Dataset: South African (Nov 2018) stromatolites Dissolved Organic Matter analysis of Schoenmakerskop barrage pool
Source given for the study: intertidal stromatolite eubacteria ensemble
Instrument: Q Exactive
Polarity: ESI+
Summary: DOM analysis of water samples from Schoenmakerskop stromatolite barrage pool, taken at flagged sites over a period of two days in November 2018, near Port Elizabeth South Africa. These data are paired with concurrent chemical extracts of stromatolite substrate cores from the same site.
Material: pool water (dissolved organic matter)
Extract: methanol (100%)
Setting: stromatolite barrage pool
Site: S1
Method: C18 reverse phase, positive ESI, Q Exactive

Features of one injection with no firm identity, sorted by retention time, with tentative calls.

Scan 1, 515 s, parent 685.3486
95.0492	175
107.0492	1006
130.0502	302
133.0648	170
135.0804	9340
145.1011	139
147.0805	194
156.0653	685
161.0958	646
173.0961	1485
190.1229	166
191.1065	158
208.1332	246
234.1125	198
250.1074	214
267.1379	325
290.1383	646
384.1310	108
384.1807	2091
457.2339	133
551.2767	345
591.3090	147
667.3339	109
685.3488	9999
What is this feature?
Ion C40H49N2O8+, likely [M+H]+ of C40H48N2O8; structure open. Class: Benzene and substituted derivatives.
Peak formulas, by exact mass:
- m/z 685.3488 precursor
- m/z 384.1807 C22H26NO5+
- m/z 290.1383 C16H20NO4+
- m/z 173.0961 C12H13O+
- m/z 161.0958 C11H13O+
- m/z 156.0653 C7H10NO3+
- m/z 135.0804 C9H11O+
- m/z 107.0492 C7H7O+
Ranked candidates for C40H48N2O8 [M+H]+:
- CC(C)(c1ccc(O)cc1)c1ccc(OCC(O)CNC(=O)CCC(=O)NCC(O)COc2ccc(C(C)(C)c3ccc(O)cc3)cc2)cc1 (in silico) (22%)
- none of these (78%)

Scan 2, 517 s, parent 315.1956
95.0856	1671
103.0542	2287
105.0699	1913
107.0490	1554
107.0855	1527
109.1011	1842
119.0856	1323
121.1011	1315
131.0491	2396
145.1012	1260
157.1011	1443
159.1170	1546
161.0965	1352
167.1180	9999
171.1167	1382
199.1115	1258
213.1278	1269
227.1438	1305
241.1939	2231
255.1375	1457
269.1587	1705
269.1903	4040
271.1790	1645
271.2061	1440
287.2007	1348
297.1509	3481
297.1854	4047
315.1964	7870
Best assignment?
The ion is C20H27O3+.
Peak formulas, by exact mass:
- m/z 315.1964 precursor
- m/z 297.1854 C20H25O2+ (loss of H2O)
- m/z 287.2007 C19H27O2+ (loss of CO)
- m/z 271.2061 C19H27O+ (loss of CO2)
- m/z 269.1903 C19H25O+ (loss of CH2O2)
- m/z 255.1375 C17H19O2+ (loss of C3H8O)
- m/z 227.1438 C16H19O+ (loss of C4H8O2)
- m/z 213.1278 C15H17O+
- m/z 199.1115 C14H15O+
- m/z 171.1167 C13H15+
- m/z 161.0965 C11H13O+
- m/z 159.1170 C12H15+
- m/z 157.1011 C12H13+
- m/z 145.1012 C11H13+
- m/z 131.0491 C9H7O+
- m/z 121.1011 C9H13+
- m/z 119.0856 C9H11+
- m/z 109.1011 C8H13+
- m/z 107.0855 C8H11+
- m/z 107.0490 C7H7O+
- m/z 105.0699 C8H9+
- m/z 103.0542 C8H7+
- m/z 95.0856 C7H11+

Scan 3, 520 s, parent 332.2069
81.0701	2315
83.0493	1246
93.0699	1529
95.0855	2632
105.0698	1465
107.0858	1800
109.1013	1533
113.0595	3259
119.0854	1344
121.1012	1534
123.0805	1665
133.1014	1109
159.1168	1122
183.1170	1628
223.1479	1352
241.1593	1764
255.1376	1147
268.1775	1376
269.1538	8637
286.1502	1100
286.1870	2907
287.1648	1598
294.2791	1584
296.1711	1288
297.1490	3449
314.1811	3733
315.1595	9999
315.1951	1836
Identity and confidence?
Ion formula probably C16H30NO6+. This ion alone may not settle the call.

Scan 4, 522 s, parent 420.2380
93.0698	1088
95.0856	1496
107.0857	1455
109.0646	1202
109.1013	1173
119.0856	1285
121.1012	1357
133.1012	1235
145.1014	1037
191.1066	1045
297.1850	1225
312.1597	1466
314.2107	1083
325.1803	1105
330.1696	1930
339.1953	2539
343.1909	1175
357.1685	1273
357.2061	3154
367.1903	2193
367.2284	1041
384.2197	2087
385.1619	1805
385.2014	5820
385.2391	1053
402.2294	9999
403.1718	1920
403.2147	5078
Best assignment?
Ion C23H34NO6+, likely [M+NH4]+ of C23H30O6; structure open.
Peak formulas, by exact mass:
- m/z 385.2014 C23H29O5+ (loss of H2O + NH3)
- m/z 367.1903 C23H27O4+ (loss of 2 H2O + NH3)
- m/z 357.2061 C22H29O4+ (loss of CH5NO2)
- m/z 343.1909 C21H27O4+ (loss of C2H7NO2)
- m/z 339.1953 C22H27O3+ (loss of CH7NO3)
- m/z 330.1696 C19H24NO4+ (loss of C4H10O2)
- m/z 325.1803 C21H25O3+ (loss of C2H9NO3)
- m/z 314.2107 C20H28NO2+
- m/z 297.1850 C20H25O2+
- m/z 191.1066 C12H15O2+
- m/z 145.1014 C11H13+
- m/z 133.1012 C10H13+
- m/z 121.1012 C9H13+
- m/z 119.0856 C9H11+
- m/z 109.1013 C8H13+
- m/z 109.0646 C7H9O+
- m/z 107.0857 C8H11+
- m/z 95.0856 C7H11+
- m/z 93.0698 C7H9+

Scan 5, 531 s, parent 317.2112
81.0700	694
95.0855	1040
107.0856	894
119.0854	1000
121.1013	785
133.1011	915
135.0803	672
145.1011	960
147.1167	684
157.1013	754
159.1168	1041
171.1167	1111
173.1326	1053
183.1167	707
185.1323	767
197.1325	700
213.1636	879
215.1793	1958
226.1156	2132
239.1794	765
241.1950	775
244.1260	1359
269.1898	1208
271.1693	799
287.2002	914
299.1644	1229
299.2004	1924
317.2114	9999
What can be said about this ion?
The ion is C20H29O3+.
Peak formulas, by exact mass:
- m/z 317.2114 precursor
- m/z 299.2004 C20H27O2+ (loss of H2O)
- m/z 287.2002 C19H27O2+ (loss of CH2O)
- m/z 271.1693 C18H23O2+ (loss of C2H6O)
- m/z 269.1898 C19H25O+ (loss of CH4O2)
- m/z 241.1950 C18H25+ (loss of C2H4O3)
- m/z 239.1794 C18H23+ (loss of C2H6O3)
- m/z 215.1793 C16H23+
- m/z 213.1636 C16H21+
- m/z 197.1325 C15H17+
- m/z 185.1323 C14H17+
- m/z 183.1167 C14H15+
- m/z 173.1326 C13H17+
- m/z 171.1167 C13H15+
- m/z 159.1168 C12H15+
- m/z 157.1013 C12H13+
- m/z 147.1167 C11H15+
- m/z 145.1011 C11H13+
- m/z 135.0803 C9H11O+
- m/z 133.1011 C10H13+
- m/z 121.1013 C9H13+
- m/z 119.0854 C9H11+
- m/z 107.0856 C8H11+
- m/z 95.0855 C7H11+
- m/z 81.0700 C6H9+

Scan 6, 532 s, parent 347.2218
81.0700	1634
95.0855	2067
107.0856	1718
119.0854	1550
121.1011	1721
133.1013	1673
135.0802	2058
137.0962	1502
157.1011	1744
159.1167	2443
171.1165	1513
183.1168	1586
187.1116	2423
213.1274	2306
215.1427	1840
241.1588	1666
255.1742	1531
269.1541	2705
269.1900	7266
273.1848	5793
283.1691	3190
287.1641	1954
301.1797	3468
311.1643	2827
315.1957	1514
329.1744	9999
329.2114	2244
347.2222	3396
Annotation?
The ion is C21H31O4+. This scan alone may not settle the call.
Peak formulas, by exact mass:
- m/z 347.2222 precursor
- m/z 329.2114 C21H29O3+ (loss of H2O)
- m/z 315.1957 C20H27O3+ (loss of CH4O)
- m/z 301.1797 C19H25O3+ (loss of C2H6O)
- m/z 287.1641 C18H23O3+ (loss of C3H8O)
- m/z 283.1691 C19H23O2+ (loss of C2H8O2)
- m/z 273.1848 C18H25O2+ (loss of C3H6O2)
- m/z 269.1900 C19H25O+ (loss of C2H6O3)
- m/z 269.1541 C18H21O2+ (loss of C3H10O2)
- m/z 255.1742 C18H23O+ (loss of C3H8O3)
- m/z 241.1588 C17H21O+
- m/z 215.1427 C15H19O+
- m/z 213.1274 C15H17O+
- m/z 187.1116 C13H15O+
- m/z 183.1168 C14H15+
- m/z 171.1165 C13H15+
- m/z 159.1167 C12H15+
- m/z 157.1011 C12H13+
- m/z 137.0962 C9H13O+
- m/z 135.0802 C9H11O+
- m/z 133.1013 C10H13+
- m/z 121.1011 C9H13+
- m/z 119.0854 C9H11+
- m/z 107.0856 C8H11+
- m/z 95.0855 C7H11+
- m/z 81.0700 C6H9+

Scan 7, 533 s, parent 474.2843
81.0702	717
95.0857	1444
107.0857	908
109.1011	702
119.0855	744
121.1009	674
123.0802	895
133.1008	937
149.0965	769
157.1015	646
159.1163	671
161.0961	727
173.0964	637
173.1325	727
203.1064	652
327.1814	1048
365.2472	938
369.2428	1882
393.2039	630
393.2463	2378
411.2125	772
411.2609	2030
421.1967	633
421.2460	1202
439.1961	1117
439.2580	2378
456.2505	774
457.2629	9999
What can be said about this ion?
Ion formula probably C27H40NO6+.

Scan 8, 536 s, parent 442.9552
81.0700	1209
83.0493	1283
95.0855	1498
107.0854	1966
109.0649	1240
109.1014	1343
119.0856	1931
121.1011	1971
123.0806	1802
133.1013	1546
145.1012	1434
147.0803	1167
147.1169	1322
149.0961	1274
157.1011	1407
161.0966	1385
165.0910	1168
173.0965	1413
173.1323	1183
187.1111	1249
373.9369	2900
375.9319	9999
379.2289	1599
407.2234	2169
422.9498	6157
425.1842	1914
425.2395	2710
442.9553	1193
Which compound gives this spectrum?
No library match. Formula: undetermined. Precursor loses HF to 422.9498. By mass alone: 173.1323 C13H17+, 165.0910 C10H13O2+, 157.1011 C12H13+, 149.0961 C10H13O+, 147.1169 C11H15+, 145.1012 C11H13+, 133.1013 C10H13+, 123.0806 C8H11O+, 121.1011 C9H13+, 119.0856 C9H11+, 109.1014 C8H13+, 109.0649 C7H9O+, 107.0854 C8H11+, 95.0855 C7H11+, 83.0493 C5H7O+, 81.0700 C6H9+.
